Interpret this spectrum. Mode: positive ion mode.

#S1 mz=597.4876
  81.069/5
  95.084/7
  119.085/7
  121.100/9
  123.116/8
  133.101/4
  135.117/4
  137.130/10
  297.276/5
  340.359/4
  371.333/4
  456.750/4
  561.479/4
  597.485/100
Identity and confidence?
Low-mass fragments fit 135.117 C10H15+, 133.101 C10H13+, 119.085 C9H11+. Formula: undetermined. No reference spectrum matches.

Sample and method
Organism: Homo sapiens
Mass spectrometer: 6545 Q-TOF LC/MS
Data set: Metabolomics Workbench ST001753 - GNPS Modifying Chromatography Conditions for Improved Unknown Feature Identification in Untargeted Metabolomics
